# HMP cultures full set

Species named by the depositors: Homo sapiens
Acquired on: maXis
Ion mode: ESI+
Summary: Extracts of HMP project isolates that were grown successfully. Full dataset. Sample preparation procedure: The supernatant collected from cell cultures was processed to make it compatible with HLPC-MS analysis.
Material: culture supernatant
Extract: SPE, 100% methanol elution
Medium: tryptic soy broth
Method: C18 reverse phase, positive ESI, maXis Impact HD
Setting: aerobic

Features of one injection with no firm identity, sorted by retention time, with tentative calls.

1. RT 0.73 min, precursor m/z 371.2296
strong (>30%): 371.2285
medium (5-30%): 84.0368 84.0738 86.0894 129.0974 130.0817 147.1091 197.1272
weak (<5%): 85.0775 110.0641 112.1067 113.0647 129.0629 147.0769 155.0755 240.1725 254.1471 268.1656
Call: Composition C17H31N4O5+; not identified further. A better scan would help confirm this.

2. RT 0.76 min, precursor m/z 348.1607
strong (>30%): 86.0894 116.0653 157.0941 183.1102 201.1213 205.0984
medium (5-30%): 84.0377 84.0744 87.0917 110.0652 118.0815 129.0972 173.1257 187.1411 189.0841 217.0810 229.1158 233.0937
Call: Best ion formula, uncertain: C14H26N3O5S+. A better scan would help confirm this. Some main peaks are unassigned, so the spectrum may be mixed.

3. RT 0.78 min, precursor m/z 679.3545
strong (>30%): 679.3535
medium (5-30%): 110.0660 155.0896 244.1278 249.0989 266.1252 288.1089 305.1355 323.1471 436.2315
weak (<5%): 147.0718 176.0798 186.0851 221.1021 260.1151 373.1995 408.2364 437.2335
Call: Likely formula C29H46N10O9 ([M+H]+, ion C29H47N10O9+). (p = 0.99).
Chance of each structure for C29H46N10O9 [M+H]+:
  19% CC(C)CC(NC(=O)CNC(=O)C(CCC(N)=O)NC(=O)C(N)Cc1cnc[nH]1)C(=O)N1CCCC1C(=O)NC(CCC(N)=O)C(=O)O
  5% CCC(C)C(NC(=O)CNC(=O)C(CCC(N)=O)NC(=O)C(N)Cc1cnc[nH]1)C(=O)N1CCCC1C(=O)NC(CCC(N)=O)C(=O)O (in silico)
  76% not listed
Peak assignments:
  679.3535 precursor
  244.1278 C10H18N3O4+

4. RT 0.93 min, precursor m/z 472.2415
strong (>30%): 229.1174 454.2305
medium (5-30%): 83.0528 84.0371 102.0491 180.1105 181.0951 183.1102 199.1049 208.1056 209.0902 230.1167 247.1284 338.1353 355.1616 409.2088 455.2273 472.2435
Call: Best ion formula, uncertain: C20H34N5O8+. A better scan would help confirm this. (p = 0.69).
Peak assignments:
  472.2435 precursor
  454.2305 C20H32N5O7+ loss of H2O
  409.2088 C19H29N4O6+ loss of CH5NO2
  355.1616 C15H23N4O6+
  247.1284 C10H19N2O5+
  230.1167 C14H16NO2+
  229.1174 C10H17N2O4+

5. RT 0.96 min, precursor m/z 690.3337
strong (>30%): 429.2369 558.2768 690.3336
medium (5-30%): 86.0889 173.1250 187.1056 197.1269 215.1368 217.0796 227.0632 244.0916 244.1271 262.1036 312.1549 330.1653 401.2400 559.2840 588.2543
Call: Likely formula C28H47N7O13 ([M+H]+, ion C28H48N7O13+). A better scan would help confirm this. (p = 0.76).
Peak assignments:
  690.3336 precursor
  558.2768 C24H40N5O10+
  429.2369 C24H33N2O5+
  197.1269 C10H17N2O2+

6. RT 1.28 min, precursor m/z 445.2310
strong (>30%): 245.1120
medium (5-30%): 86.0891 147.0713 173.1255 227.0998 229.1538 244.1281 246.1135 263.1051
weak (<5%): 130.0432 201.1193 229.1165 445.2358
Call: Best ion formula, uncertain: C19H33N4O8+. A better scan would help confirm this. (p = 0.71).
Peak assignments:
  245.1120 C10H17N2O5+
  244.1281 C10H18N3O4+
  229.1538 C11H21N2O3+
  229.1165 C10H17N2O4+

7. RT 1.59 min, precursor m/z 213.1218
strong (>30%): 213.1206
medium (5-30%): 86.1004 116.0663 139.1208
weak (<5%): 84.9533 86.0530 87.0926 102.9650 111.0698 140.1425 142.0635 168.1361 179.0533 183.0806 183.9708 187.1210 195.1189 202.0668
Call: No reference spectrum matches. Formula: undetermined. Precursor loses C2H2O3 to 139.1208. Low-mass fragments fit 87.0926 C4H11N2+.

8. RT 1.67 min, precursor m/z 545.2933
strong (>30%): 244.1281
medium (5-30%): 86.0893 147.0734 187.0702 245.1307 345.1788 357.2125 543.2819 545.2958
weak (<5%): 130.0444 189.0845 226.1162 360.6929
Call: Likely formula C23H40N6O9 ([M+H]+, ion C23H41N6O9+). A better scan would help confirm this. (p = 0.80).
Peak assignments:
  545.2958 precursor
  345.1788 C16H27NO7+•
  244.1281 C10H18N3O4+
  187.0702 C7H11N2O4+

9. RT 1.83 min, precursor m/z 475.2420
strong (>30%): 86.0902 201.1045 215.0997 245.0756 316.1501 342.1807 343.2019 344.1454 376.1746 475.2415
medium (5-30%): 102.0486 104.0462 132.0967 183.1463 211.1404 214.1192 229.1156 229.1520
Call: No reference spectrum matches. Formula: undetermined.

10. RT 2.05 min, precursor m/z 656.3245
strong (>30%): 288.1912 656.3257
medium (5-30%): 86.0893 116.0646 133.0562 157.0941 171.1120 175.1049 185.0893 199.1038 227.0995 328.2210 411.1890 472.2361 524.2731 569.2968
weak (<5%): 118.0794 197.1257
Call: Likely formula C28H45N7O11 ([M+H]+, ion C28H46N7O11+). A better scan would help confirm this. (p = 0.73).
Chance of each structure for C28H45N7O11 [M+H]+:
  13% CCC(C)C(NC(=O)C(CCC(=O)O)NC(=O)C1CCCN1C(=O)C1CCCN1C(=O)C(N)CO)C(=O)NC(CC(N)=O)C(=O)O
  87% not listed
Peak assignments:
  656.3257 precursor
  411.1890 C18H27N4O7+
  199.1038 C4H15N4O5+
  185.0893 C6H11N5O2+•
  171.1120 C8H15N2O2+

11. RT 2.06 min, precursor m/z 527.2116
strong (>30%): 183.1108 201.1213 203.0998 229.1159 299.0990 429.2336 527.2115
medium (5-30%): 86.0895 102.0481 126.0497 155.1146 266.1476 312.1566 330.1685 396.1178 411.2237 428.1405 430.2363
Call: Likely formula C19H35N4O11P ([M+H]+, ion C19H36N4O11P+). A better scan would help confirm this. (p = 0.88).
Peak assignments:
  527.2115 precursor
  429.2336 C19H33N4O7+ loss of H3PO4
  428.1405 C14H27N3O10P+ loss of C5H9NO
  330.1685 C12H29NO7P+
  266.1476 C13H20N3O3+
  229.1159 C10H17N2O4+
  201.1213 C9H17N2O3+

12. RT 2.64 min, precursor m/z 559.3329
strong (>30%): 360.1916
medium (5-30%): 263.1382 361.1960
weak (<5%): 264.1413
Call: Likely CC(C)C(N)C(=O)NC(C(=O)N1CCCC1C(=O)N1CCCC1C(=O)NC(Cc1ccccc1)C(=O)O)C(C)C or a close isomer (C29H43N5O6, [M+H]+). Class: Polypeptides. What was isolated is the M+1 isotope of that ion. (p = 0.71)

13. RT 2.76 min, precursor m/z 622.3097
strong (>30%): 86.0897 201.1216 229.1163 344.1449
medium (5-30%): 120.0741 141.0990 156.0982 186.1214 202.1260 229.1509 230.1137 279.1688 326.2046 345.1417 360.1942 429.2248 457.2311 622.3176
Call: Likely formula C29H43N5O10 ([M+H]+, ion C29H44N5O10+). A better scan would help confirm this. (p = 0.89).
Peak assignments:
  360.1942 C12H30N3O9+
  344.1449 C14H22N3O7+
  279.1688 C15H23N2O3+
  230.1137 C9H16N3O4+

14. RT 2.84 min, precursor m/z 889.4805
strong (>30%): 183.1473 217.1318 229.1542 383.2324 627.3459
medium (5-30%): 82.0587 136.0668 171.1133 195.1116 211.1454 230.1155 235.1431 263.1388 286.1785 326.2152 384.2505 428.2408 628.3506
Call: Best ion formula, uncertain: C46H65N8O10+. (p = 0.55).
Chance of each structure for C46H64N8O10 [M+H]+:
  10% CCC(C)C(NC(=O)C1CCCN1C(=O)CNC(=O)C1CCCN1C(=O)C(Cc1ccccc1)NC(=O)C1CCCN1C(=O)C(Cc1ccc(O)cc1)NC(=O)C(N)C(C)C)C(=O)O
  90% not listed
Peak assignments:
  263.1388 C14H19N2O3+
  235.1431 C13H19N2O2+
  229.1542 C11H21N2O3+
  195.1116 C10H15N2O2+
  171.1133 C8H15N2O2+

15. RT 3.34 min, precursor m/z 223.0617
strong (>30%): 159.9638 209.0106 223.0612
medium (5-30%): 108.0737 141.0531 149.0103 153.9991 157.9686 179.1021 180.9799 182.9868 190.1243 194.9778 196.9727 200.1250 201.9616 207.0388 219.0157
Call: Reads as siloxane background ion. A better scan would help confirm this. (p = 0.91)

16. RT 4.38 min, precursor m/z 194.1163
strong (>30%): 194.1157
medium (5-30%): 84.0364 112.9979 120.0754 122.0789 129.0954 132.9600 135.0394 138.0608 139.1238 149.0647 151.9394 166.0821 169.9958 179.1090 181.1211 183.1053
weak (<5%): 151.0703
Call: Best ion formula, uncertain: C11H16NO2+. The call may need more than this one scan.

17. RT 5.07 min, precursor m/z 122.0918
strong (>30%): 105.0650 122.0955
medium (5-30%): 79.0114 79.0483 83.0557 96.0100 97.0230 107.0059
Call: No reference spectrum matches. Ranked ion formulas (unconfirmed): C3H12N3O2+ (36% of fragment height). Top candidate: [M+H]+ of C3H11N3O2. Precursor loses NH3 to 105.0650. Low-mass fragments fit 105.0650 C3H9N2O2+.

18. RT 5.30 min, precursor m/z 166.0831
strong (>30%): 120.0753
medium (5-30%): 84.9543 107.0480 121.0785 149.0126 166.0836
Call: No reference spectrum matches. Ranked ion formulas (unconfirmed): C4H12N3O4+ (22% of fragment height).

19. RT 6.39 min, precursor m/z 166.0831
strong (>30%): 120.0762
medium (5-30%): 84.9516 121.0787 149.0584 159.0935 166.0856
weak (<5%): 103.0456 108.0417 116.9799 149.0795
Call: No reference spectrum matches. Ranked ion formulas (unconfirmed): C4H12N3O4+ (34% of fragment height). Precursor loses CH2O2 to 120.0762.

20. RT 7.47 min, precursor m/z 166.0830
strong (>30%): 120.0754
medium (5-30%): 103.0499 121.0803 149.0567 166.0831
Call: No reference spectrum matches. Ranked ion formulas (unconfirmed): C4H12N3O4+ (58% of fragment height). Top candidate: [M+H]+ of C4H11N3O4. If C4H12N3O4+: peaks explained: 120.0754 C3H10N3O2+, 103.0499 C3H7N2O2+.

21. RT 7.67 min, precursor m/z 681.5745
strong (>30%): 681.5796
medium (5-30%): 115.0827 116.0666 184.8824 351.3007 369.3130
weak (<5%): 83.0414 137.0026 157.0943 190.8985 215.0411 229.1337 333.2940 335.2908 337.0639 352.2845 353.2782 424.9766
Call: Best ion formula, uncertain: C40H77N2O6+.

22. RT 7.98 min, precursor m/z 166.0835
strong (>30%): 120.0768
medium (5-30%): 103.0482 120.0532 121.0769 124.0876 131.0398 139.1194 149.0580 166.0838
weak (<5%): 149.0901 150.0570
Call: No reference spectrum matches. Ranked ion formulas (unconfirmed): C7H13NNaO2+ (45% of fragment height). Precursor loses CH2O2 to 120.0768.

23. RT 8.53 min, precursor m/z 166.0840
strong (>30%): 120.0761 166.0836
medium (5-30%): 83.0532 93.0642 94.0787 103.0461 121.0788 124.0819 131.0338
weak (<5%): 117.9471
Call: Best ion formula, uncertain: C7H13NNaO2+. A better scan would help confirm this.

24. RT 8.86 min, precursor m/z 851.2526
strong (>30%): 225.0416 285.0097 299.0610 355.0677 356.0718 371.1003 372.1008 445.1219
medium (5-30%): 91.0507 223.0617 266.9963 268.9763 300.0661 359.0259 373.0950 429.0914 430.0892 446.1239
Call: Reads as siloxane background ion. (p = 0.95)
